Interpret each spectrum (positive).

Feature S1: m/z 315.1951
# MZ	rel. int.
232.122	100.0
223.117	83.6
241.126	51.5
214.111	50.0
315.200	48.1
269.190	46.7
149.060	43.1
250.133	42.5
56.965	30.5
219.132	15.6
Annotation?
Best ion formula, uncertain: C20H27O3+. Some main peaks are unassigned, so the spectrum may be mixed. Retention time: 3.9 min.

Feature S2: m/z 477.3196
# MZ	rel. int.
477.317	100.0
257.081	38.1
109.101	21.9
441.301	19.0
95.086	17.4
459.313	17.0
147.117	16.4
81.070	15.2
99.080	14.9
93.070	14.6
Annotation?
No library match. Formula: undetermined. Small ions: 147.117 C11H15+, 109.101 C8H13+, 99.080 C6H11O+, 95.086 C7H11+, 93.070 C7H9+, 81.070 C6H9+. Retention time: 3.9 min.

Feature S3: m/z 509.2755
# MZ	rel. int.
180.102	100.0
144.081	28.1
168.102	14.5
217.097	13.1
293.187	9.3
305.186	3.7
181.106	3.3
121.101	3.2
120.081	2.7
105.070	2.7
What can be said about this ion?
Best ion formula, uncertain: C28H37N4O5+. This ion alone may not settle the call. Estimated probability 0.51. Retention time: 3.9 min.
Annotated peaks: 293.187: C16H25N2O3+; 217.097: C12H13N2O2+; 180.102: C10H14NO2+; 168.102: C9H14NO2+; 144.081: C10H10N+

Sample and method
Organism: Rattus norvegicus
Instrument: maXis
Preparation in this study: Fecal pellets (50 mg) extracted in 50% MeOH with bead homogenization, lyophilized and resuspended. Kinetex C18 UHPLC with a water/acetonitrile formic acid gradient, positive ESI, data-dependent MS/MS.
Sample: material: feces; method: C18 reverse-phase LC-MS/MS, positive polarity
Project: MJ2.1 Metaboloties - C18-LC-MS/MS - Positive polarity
